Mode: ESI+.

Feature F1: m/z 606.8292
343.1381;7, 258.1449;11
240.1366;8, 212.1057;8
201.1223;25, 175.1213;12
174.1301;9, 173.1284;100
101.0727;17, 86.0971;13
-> Low-mass fragments fit 86.0971 C5H12N+. No confident formula. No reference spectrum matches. RT = 240 s

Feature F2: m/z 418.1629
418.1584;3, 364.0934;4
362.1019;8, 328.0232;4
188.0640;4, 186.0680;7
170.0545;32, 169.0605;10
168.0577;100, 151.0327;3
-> Likely CC(NC(C)(C)C)C(OC1OC(C(=O)O)C(O)C(O)C1O)c1cccc(Cl)c1 or a close isomer (C19H28ClNO7, [M+H]+). Class: Organooxygen compounds. (p = 0.74). RT = 228 s.
Ranked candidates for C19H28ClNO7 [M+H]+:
- CC(NC(C)(C)C)C(OC1OC(C(=O)O)C(O)C(O)C1O)c1cccc(Cl)c1: 74%
- CC(C(O)c1cccc(Cl)c1)N(C1OC(C(=O)O)C(O)C(O)C1O)C(C)(C)C: 5%
- none of these: 21%
Fragment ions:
- 418.1584 C19H29ClNO7+ (precursor)
- 362.1019 C15H21ClNO7+ (loss of C4H8)
- 186.0680 C9H13ClNO+
- 168.0577 C9H11ClN+

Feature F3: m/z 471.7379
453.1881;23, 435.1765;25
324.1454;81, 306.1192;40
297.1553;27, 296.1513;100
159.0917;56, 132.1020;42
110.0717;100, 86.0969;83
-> Low-mass fragments fit 159.0917 C10H11N2+, 132.1020 C6H14NO2+, 110.0717 C5H8N3+, 86.0969 C5H12N+. Possible markers: 159.0917 (tryptophan immonium), 110.0717 (histidine immonium), 86.0969 (leucine or isoleucine immonium). No confident formula. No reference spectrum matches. RT = 236 s

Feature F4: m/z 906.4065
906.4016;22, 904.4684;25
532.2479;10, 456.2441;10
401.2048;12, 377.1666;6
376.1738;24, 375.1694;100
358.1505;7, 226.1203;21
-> Tentatively CSCCC(NC(=O)C(CCC(N)=O)NC(=O)C1CCCN1C(=O)C(CCSC)NC(=O)C(CC(=O)O)NC(=O)C(NC(=O)C(CC(C)C)NC(=O)C(C)N)C(C)O)C(=O)O or a related isomer (C37H63N9O13S2, [M+H]+). (p = 0.52). RT = 237 s.
Ranked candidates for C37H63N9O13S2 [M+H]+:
- CSCCC(NC(=O)C(CCC(N)=O)NC(=O)C1CCCN1C(=O)C(CCSC)NC(=O)C(CC(=O)O)NC(=O)C(NC(=O)C(CC(C)C)NC(=O)C(C)N)C(C)O)C(=O)O: 40%
- CSCCC(NC(=O)C(CCC(N)=O)NC(=O)C1CCCN1C(=O)C(CCSC)NC(=O)C(CC(=O)O)NC(=O)C(NC(=O)C(C)NC(=O)C(N)CC(C)C)C(C)O)C(=O)O (in silico): 3%
- none of these: 57%

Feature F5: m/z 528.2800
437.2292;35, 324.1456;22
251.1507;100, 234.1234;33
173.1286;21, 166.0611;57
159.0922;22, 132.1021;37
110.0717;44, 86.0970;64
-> Low-mass fragments fit 173.1286 C8H17N2O2+, 159.0922 C10H11N2+, 132.1021 C6H14NO2+, 110.0717 C5H8N3+, 86.0970 C5H12N+. Possible markers: 159.0922 (tryptophan immonium), 110.0717 (histidine immonium), 86.0970 (leucine or isoleucine immonium). No confident formula. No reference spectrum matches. RT = 252 s

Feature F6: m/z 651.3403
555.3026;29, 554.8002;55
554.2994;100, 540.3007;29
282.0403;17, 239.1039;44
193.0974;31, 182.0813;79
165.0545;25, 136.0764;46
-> Low-mass fragments fit 136.0764 C8H10NO+. Possible markers: 136.0764 (tyrosine immonium). No confident formula. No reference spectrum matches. RT = 225 s

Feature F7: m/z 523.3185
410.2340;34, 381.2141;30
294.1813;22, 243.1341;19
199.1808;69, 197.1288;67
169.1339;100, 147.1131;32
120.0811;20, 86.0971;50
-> Low-mass fragments fit 169.1339 C9H17N2O+, 147.1131 C6H15N2O2+, 120.0811 C8H10N+, 86.0971 C5H12N+. Possible markers: 120.0811 (phenylalanine immonium), 86.0971 (leucine or isoleucine immonium). No confident formula. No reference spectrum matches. RT = 264 s

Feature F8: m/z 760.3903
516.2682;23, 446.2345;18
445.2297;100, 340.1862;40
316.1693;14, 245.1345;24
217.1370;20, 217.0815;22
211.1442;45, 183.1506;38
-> Likely formula C33H57N7O11S ([M+H]+, ion C33H58N7O11S+). Class: Polypeptides. (p = 0.74). RT = 233 s.
Fragment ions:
- 516.2682 C22H38N5O9+
- 445.2297 C19H33N4O8+
- 217.1370 C10H21N2OS+
- 217.0815 C8H13N2O5+
- 211.1442 C11H19N2O2+

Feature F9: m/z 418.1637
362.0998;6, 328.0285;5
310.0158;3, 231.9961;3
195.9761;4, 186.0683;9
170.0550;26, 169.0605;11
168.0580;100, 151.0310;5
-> Likely CC(NC(C)(C)C)C(OC1OC(C(=O)O)C(O)C(O)C1O)c1cccc(Cl)c1 or a close isomer (C19H28ClNO7, [M+H]+). (p = 0.73). RT = 224 s.
Ranked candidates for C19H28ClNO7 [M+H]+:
- CC(NC(C)(C)C)C(OC1OC(C(=O)O)C(O)C(O)C1O)c1cccc(Cl)c1: 73%
- CC(C(O)c1cccc(Cl)c1)N(C1OC(C(=O)O)C(O)C(O)C1O)C(C)(C)C: 5%
- none of these: 22%
Fragment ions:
- 362.0998 C15H21ClNO7+ (loss of C4H8)
- 186.0683 C9H13ClNO+
- 168.0580 C9H11ClN+
- 151.0310 C9H8Cl+

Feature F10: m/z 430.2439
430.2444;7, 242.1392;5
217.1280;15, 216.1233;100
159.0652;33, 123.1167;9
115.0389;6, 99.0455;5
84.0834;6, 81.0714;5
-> Likely COC(=O)CCC(=O)OCCN1C(C)(C)CC(OC(=O)CCC(=O)OC)CC1(C)C (C21H35NO8, [M+H]+). Class: Carboxylic acids and derivatives. (p = 0.78). RT = 237 s.
Ranked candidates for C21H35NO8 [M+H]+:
- COC(=O)CCC(=O)OCCN1C(C)(C)CC(OC(=O)CCC(=O)OC)CC1(C)C: 78%
- none of these: 22%
Fragment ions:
- 430.2444 C21H36NO8+ (precursor)
- 242.1392 C12H20NO4+ (loss of C9H16O4)
- 216.1233 C10H18NO4+
- 159.0652 C7H11O4+ (*CCOC(=O)CCC(=O)OC)
- 123.1167 C9H15+
- 115.0389 C5H7O3+ (*C(=O)CCC(=O)OC)

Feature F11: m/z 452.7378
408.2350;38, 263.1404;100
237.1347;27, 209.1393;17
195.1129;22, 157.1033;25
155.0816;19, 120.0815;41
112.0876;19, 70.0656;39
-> Low-mass fragments fit 155.0816 C7H11N2O2+, 120.0815 C8H10N+, 70.0656 C4H8N+. Possible markers: 120.0815 (phenylalanine immonium), 70.0656 (proline immonium). No confident formula. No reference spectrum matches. RT = 238 s

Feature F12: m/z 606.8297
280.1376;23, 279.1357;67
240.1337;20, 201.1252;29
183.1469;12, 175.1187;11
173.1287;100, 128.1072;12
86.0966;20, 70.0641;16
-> Low-mass fragments fit 173.1287 C8H17N2O2+, 128.1072 C7H14NO+, 86.0966 C5H12N+. Possible markers: 86.0966 (leucine or isoleucine immonium). No confident formula. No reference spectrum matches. RT = 235 s

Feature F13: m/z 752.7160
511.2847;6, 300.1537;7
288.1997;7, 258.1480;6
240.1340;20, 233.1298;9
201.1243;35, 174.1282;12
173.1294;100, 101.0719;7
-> Low-mass fragments fit 174.1282 C12H16N+. No confident formula. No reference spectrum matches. RT = 244 s

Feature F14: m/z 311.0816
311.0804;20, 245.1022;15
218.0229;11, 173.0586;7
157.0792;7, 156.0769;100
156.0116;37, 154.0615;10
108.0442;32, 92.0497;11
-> Likely Sulfadimethoxine, COc1cc(NS(=O)(=O)c2ccc(N)cc2)nc(OC)n1 (C12H14N4O4S, [M+H]+). Class: Benzene and substituted derivatives. (p = 0.79). RT = 261 s.
Ranked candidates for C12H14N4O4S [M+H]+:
- Sulfadimethoxine, COc1cc(NS(=O)(=O)c2ccc(N)cc2)nc(OC)n1: 79%
- sulphamoprine, COc1cc(OC)nc(NS(=O)(=O)c2ccc(N)cc2)n1: 9%
- Sulfadoxine, COc1ncnc(NS(=O)(=O)c2ccc(N)cc2)c1OC: 5%
- none of these: 7%
Fragment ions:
- 311.0804 C12H15N4O4S+ (precursor)
- 218.0229 C6H8N3O4S+ (*S(=O)(=O)Nc1cc(OC)nc(OC)n1)
- 156.0769 C6H10N3O2+ (*Nc1cc(OC)nc(OC)n1)
- 156.0116 C6H6NO2S+ (*S(=O)(=O)c1ccc(N)cc1)
- 154.0615 C6H8N3O2+ (*Nc1cc(OC)nc(OC)n1)
- 108.0442 C6H6NO+
- 92.0497 C6H6N+ (*c1ccc(N)cc1)

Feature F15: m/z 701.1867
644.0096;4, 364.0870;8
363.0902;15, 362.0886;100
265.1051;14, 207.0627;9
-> Likely topiramate, CC1(C)OC2COC3(COS(N)(=O)=O)OC(C)(C)OC3C2O1 or a close isomer (C12H21NO8S, [2M+Na]+). Class: Dioxolopyrans. Another ion of the same compound would help confirm this. (p = 0.87). RT = 265 s

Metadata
Source: Homo sapiens
MS platform: maXis
Method: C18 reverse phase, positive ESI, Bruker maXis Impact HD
Extract: ethanol-water (9:1)
Material: blood plasma
Clinical group: AIDS
Dataset: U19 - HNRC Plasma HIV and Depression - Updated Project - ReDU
